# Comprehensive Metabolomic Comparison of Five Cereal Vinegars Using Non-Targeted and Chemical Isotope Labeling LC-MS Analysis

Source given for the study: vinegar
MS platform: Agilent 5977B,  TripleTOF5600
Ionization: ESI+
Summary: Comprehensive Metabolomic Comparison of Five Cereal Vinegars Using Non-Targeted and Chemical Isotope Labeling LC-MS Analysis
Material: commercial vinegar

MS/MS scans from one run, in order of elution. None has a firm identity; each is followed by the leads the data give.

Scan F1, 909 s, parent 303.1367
79.0563  16 / 85.0392  10 C3H5N2O+ / 86.0985  24 / 116.0479  14 / 116.0587  12 / 117.0692  24 C9H9+ (C4H14N2O4S lost) / 118.0765  6 / 137.0723  33 / 144.0406  31 / 144.0777  18 / 145.0494  40 C6H9O4+ (C7H14N2S lost) / 152.0554  18 / 157.0856  9 C8H13O3+ (C5H10N2OS lost) / 172.0372  41 / 187.0921  15 / 211.0994  22 C8H19O4S+ (C5H4N2 lost) / 213.0982  16 C10H15NO4+• / 229.1273  22 C12H21O2S+ (CH2N2O2 lost) / 239.0615  23 C11H13NO3S+• / 255.1363  24 / 257.1181  36 / 257.1336  100 C12H21N2O2S+ (CH2O2 lost)
Call: Best ion formula, uncertain: C13H23N2O4S+. Confidence 0.57.

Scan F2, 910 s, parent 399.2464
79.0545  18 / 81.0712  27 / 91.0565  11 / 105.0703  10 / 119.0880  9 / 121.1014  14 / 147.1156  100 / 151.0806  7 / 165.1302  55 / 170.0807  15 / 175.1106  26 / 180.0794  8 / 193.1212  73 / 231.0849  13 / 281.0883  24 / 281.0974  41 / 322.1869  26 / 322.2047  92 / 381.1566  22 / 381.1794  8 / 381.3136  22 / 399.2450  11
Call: Best ion formula, uncertain: C20H35N2O6+. Another ion of the same compound would help confirm this.

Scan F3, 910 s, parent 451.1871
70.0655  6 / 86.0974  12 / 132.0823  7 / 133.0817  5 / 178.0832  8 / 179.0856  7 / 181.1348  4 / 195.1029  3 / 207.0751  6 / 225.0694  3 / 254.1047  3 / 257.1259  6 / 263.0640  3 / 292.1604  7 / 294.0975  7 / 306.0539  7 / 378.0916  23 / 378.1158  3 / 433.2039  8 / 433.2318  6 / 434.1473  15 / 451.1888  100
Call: Fragments with one fitting formula: 86.0974 C5H12N+, 70.0655 C4H8N+. Commonly read as 86.0974 (leucine or isoleucine immonium), 70.0655 (proline immonium), though other structures fit. No confident formula. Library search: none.

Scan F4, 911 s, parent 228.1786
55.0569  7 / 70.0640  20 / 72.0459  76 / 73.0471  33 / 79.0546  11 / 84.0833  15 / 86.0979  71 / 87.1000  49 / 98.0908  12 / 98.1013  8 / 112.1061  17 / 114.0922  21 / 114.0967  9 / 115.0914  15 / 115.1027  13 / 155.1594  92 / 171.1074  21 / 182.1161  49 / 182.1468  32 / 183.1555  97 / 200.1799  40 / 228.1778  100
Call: The ion is C12H23N2O2+. The selected precursor is its M+1 isotope peak.

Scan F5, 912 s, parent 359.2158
67.0564  8 / 69.0747  12 / 71.0878  6 / 85.0893  4 / 86.0998  59 / 91.0549  4 C7H7+ / 120.0743  5 / 122.0292  5 / 131.0860  8 C10H11+ / 150.0953  14 / 156.0790  6 / 182.1097  13 C14H14+• / 182.1497  6 / 200.1285  100 C10H18NO3+ (C7H13NO3 lost) / 216.0999  21 / 227.1141  11 C11H17NO4+• / 228.1296  11 / 282.0879  8 / 288.1190  16 / 296.1414  8 / 313.1484  16 / 342.1011  9
Call: Best ion formula, uncertain: C17H31N2O6+. Confidence 0.54.

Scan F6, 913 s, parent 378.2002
69.0715  17 / 86.0971  46 C5H12N+ / 120.0809  100 C8H10N+ / 128.1078  47 C7H14NO+ / 156.0950  38 / 156.1064  11 / 158.0929  26 C6H12N3O2+ / 162.1021  44 C9H12N3+ / 166.0831  46 C4H12N3O4+ / 167.0598  11 C11H7N2+ / 175.0905  21 / 177.0989  26 / 185.1019  38 / 201.1109  15 / 219.1114  13 C12H15N2O2+ (C7H13NO3 lost) / 223.1085  42 C11H15N2O3+ (C8H13NO2 lost) / 231.1644  16 / 254.1004  11 / 282.1234  18 C16H16N3O2+ (C3H12O3 lost) / 310.1213  44 / 360.1736  76 / 360.1984  35
Call: Best ion formula, uncertain: C19H28N3O5+. Another ion of the same compound would help confirm this. Confidence 0.65.

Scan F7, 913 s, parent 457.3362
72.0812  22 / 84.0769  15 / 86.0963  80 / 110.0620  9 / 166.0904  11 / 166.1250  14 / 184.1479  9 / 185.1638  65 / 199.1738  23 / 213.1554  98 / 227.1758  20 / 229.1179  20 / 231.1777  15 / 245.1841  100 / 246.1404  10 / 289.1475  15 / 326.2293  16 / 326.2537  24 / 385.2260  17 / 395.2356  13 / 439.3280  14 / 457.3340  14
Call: Best ion formula, uncertain: C23H45N4O5+.

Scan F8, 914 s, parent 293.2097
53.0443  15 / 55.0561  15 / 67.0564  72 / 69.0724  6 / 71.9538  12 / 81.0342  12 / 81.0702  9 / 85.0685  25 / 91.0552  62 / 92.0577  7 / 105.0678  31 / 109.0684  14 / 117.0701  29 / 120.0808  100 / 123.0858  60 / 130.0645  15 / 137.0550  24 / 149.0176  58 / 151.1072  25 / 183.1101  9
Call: Fragments with one fitting formula: 117.0701 C9H9+, 91.0552 C7H7+, 81.0702 C6H9+, 81.0342 C5H5O+. Commonly read as 91.0552 (benzyl or tropylium), though other structures fit. No confident formula. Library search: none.

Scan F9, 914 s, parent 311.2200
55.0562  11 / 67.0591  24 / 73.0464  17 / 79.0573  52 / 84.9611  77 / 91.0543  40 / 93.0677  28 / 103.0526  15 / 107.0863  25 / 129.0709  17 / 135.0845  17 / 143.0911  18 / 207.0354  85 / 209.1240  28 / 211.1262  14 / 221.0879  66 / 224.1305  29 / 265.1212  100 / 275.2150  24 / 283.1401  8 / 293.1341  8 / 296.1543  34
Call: Fragments with one fitting formula: 107.0863 C8H11+, 91.0543 C7H7+. Commonly read as 91.0543 (benzyl or tropylium), though other structures fit. No confident formula. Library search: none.

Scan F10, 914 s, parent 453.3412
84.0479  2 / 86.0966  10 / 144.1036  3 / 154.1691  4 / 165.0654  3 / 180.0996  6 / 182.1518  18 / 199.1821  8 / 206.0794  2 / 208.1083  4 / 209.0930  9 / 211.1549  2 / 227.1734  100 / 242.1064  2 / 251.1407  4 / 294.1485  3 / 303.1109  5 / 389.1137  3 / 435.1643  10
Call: The ion is C24H45N4O4+.

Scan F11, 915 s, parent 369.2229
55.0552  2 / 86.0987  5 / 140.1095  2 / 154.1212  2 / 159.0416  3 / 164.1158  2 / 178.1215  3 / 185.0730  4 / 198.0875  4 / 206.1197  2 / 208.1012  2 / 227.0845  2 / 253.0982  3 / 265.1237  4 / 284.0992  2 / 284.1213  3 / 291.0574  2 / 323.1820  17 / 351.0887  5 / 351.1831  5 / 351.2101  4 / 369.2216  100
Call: Precursor loses C2H6O to 323.1820. Fragments with one fitting formula: 55.0552 C4H7+. No confident formula. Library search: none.

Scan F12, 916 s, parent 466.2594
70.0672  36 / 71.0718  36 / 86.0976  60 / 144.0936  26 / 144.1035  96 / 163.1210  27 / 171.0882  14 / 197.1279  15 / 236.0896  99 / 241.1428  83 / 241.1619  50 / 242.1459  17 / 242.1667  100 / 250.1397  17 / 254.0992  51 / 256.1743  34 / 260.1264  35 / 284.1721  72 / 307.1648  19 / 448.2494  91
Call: Precursor loses H2O to 448.2494. Fragments with one fitting formula: 86.0976 C5H12N+. Commonly read as 86.0976 (leucine or isoleucine immonium), though other structures fit. No confident formula. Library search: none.

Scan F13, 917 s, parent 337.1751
72.0806  13 C4H10N+ / 91.0520  10 / 105.0696  19 C8H9+ / 115.0517  5 / 117.0600  7 / 120.0836  7 / 121.0628  17 / 131.0666  15 / 132.0800  54 C9H10N+ / 144.0820  31 C10H10N+ (C7H15NO5 lost) / 155.0853  6 C12H11+ (C5H14N2O5 lost) / 171.0909  8 C11H11N2+ (C6H14O5 lost) / 178.0839  100 / 194.1167  11 C11H16NO2+ (C6H9NO3 lost) / 212.0149  21 / 220.1251  19 / 220.1371  13 / 227.0269  33 / 291.1680  8 / 319.0839  9 / 319.1380  26 / 319.2060  6
Call: C17H25N2O5+; most likely C17H24N2O5 as [M+H]+. No structure assigned. Likely class: Carboxylic acids and derivatives. Confidence 0.74.
Structure candidates for C17H24N2O5 [M+H]+, most likely first: CC(C)CC(NC(=O)C(Cc1ccccc1)NCC(=O)O)C(=O)O, p=0.45; none of these, p=0.55

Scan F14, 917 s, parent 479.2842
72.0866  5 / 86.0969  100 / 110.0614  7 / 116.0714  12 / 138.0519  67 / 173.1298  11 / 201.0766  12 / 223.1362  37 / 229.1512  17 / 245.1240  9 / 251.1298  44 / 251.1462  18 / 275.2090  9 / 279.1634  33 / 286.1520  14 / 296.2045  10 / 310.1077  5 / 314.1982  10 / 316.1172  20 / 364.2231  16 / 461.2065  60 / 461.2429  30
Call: Fragments with one fitting formula: 116.0714 C5H10NO2+, 86.0969 C5H12N+. Commonly read as 86.0969 (leucine or isoleucine immonium), though other structures fit. No confident formula. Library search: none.

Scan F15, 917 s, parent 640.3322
70.0678  16 / 86.1012  12 / 120.0800  6 C8H10N+ / 136.0710  10 C3H10N3O3+ / 177.0499  5 C5H9N2O5+ / 188.1282  5 C9H18NO3+ / 192.0997  5 / 230.0921  12 C12H12N3O2+ / 247.0878  8 / 263.1393  100 C14H19N2O3+ / 269.0988  2 / 360.2003  7 / 365.1698  7 C18H25N2O6+ / 376.2067  15 C16H30N3O7+ / 379.1054  2 / 480.2182  17 C31H30NO4+ (C2H16N4O4 lost) / 493.1964  11 C27H29N2O7+ (C6H17N3O lost) / 554.2252  9 C27H32N5O8+ (C6H14 lost) / 604.1699  6 / 622.1984  6 / 640.3377  35 C33H46N5O8+ precursor
Call: Best ion formula, uncertain: C33H46N5O8+. Confidence 0.70.
Structure candidates for C33H45N5O8 [M+H]+, most likely first: CCC(C)C(NC(=O)C(N)C(C)O)C(=O)NC(Cc1ccc(O)cc1)C(=O)N1CCCC1C(=O)NC(Cc1ccccc1)C(=O)O (in silico), p=0.11; CCC(C)C(NC(=O)C(CCCCN)NC(=O)c1cc(O)ccc1O)C(=O)NC(Cc1ccccc1)C(=O)N1CCCC1C(=O)O, p=0.05; CC(C)CC(NC(=O)C(N)C(C)O)C(=O)NC(Cc1ccc(O)cc1)C(=O)N1CCCC1C(=O)NC(Cc1ccccc1)C(=O)O (in silico), p=0.03; none of these, p=0.81

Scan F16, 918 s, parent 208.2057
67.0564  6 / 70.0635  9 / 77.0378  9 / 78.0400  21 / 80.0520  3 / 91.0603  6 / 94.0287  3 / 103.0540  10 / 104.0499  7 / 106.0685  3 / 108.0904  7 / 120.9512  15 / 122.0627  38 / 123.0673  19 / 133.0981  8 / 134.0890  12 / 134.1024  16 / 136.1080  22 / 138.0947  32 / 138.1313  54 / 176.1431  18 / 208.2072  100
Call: No confident formula. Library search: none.

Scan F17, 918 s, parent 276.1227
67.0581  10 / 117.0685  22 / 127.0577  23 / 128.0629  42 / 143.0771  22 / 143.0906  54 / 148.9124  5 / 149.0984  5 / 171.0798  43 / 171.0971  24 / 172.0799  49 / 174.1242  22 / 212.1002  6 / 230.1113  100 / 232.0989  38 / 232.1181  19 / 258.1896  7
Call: Best ion formula, uncertain: C15H18NO4+. A better scan would help confirm this. Much of the strong signal is not assigned to this ion.

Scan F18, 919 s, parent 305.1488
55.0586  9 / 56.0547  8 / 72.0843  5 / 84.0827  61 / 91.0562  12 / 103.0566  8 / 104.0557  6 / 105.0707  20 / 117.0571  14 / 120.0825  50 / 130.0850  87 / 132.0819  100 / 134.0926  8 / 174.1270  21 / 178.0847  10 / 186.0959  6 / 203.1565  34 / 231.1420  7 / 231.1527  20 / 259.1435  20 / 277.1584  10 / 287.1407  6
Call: Best ion formula, uncertain: C16H21N2O4+. A better scan would help confirm this.

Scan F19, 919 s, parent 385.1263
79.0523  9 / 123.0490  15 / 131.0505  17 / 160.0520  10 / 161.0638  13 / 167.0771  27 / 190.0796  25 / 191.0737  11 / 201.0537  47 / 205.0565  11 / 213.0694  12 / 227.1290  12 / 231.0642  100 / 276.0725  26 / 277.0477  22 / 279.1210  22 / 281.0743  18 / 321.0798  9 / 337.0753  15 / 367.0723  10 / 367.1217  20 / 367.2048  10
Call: Best ion formula, uncertain: C21H21O7+.

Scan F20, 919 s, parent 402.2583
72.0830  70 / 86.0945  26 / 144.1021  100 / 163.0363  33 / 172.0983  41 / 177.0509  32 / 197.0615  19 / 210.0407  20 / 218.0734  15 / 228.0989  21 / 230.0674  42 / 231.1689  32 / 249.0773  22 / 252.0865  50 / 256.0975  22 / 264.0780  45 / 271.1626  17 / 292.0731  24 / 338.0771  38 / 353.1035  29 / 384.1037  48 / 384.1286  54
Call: Best ion formula, uncertain: C19H36N3O6+.

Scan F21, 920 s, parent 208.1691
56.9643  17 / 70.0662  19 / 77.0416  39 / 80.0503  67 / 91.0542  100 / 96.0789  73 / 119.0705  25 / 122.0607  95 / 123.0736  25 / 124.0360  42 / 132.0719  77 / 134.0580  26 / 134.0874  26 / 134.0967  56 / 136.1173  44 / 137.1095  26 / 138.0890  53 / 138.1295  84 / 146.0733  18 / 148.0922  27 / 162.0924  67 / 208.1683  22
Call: Best ion formula, uncertain: C13H22NO+. Much of the strong signal is not assigned to this ion.

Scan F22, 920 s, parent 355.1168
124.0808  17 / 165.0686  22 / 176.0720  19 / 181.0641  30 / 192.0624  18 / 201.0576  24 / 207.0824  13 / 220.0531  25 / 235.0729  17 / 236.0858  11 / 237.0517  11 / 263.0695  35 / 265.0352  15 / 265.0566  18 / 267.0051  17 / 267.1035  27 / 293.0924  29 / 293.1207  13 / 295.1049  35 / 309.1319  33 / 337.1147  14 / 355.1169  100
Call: Best ion formula, uncertain: C20H19O6+. Another ion of the same compound would help confirm this.
